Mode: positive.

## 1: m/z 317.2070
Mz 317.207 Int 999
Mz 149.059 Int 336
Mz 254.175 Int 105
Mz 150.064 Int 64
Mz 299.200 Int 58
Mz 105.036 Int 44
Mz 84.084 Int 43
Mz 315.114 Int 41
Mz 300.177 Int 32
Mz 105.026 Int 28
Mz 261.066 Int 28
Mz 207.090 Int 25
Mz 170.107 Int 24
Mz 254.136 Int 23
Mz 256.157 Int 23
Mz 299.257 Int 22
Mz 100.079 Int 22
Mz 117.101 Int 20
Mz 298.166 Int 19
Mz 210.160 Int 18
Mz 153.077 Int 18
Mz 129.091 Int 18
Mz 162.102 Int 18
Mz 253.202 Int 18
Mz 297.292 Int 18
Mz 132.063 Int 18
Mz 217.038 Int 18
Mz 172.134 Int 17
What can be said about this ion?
Neutral losses: H2O to 299.200. Small ions: 117.101 C5H13N2O+. Retention 2.4 min.

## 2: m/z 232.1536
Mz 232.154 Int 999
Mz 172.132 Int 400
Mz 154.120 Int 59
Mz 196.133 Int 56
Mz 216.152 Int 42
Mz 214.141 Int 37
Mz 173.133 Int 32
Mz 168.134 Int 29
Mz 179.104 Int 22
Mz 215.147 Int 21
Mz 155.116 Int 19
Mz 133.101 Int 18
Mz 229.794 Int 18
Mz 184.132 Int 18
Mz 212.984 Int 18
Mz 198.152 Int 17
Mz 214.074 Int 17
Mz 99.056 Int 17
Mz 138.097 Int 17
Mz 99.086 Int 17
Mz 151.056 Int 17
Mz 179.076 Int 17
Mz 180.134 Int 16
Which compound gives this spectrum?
Ion formula probably C11H22NO4+. Retention 2.2 min.
Assigned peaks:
  133.101: C10H13+ loss of CH9NO4
  172.132: C9H18NO2+ loss of C2H4O2
  184.132: C10H18NO2+ loss of CH4O2
  196.133: C11H18NO2+ loss of 2 H2O
  232.154: C11H22NO4+ precursor

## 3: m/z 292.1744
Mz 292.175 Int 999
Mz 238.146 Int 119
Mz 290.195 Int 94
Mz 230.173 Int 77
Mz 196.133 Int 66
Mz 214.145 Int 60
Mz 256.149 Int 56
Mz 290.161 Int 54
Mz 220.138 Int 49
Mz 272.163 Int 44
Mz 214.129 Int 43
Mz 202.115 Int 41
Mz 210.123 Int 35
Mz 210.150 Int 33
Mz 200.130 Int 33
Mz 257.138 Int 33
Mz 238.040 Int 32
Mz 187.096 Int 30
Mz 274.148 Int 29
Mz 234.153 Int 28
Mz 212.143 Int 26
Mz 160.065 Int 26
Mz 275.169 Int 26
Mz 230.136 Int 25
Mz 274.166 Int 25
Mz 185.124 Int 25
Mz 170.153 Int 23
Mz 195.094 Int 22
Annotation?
Neutral losses: H2O to 274.166, H2O + NH3 to 257.138, 3 H2O to 238.146, C6H6 to 214.129. Retention 2.2 min.

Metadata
Source: Homo sapiens
MS platform: maXis
Treatment: decomposition of donor body outdoors
Material: skin swab
Clinical group: deceased
Extract: 80% methanol
Method: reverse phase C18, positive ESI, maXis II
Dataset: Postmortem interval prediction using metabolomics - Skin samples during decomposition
